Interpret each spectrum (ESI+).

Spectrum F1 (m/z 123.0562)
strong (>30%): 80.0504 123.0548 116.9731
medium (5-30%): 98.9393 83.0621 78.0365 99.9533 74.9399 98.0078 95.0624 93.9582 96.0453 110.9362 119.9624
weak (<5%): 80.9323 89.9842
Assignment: The ion is C6H7N2O+. A better scan would help confirm this. Retention 536 s.

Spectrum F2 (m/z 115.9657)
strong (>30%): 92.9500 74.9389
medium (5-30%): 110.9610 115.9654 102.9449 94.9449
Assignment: Reads as inorganic or metal-containing ion. Retention 532 s.

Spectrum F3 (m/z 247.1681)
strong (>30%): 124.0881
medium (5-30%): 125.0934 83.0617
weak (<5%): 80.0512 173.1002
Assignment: The ion is C12H19N6+. A better scan would help confirm this. Retention 529 s.
Peak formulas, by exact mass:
124.0881: C6H10N3+
83.0617: C4H7N2+

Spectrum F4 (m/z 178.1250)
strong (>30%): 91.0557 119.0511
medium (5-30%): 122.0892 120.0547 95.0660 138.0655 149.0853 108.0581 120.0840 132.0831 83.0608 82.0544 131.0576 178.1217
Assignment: Precursor loses C2H6O to 132.0831, C3H9N to 119.0511. No confident formula. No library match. Retention 520 s.

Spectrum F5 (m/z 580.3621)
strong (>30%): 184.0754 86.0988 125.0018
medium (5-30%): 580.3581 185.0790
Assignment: Ion C28H55NO9P+, likely [M+H]+ of C28H54NO9P; structure open. Likely class: Glycerophospholipids. Retention 526 s.
Peak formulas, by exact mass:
580.3581: C28H55NO9P+ precursor
184.0754: C12H10NO+

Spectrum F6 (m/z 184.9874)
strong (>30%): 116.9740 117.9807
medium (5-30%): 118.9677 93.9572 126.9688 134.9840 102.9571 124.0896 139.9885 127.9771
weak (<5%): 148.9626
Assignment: Reads as inorganic or metal-containing ion. Retention 535 s.

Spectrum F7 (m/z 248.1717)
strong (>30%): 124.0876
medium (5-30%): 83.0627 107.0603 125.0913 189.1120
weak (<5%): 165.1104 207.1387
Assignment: Ion formula probably C12H19N6+. The selected precursor is its M+1 isotope peak. Retention 519 s.

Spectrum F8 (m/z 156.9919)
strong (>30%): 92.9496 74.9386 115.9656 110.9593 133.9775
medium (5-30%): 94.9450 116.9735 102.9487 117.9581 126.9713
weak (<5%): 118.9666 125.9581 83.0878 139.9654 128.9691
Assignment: Reads as inorganic or metal-containing ion. Retention 536 s.

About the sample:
Organism: Mus musculus
Acquired on: maXis
Sample: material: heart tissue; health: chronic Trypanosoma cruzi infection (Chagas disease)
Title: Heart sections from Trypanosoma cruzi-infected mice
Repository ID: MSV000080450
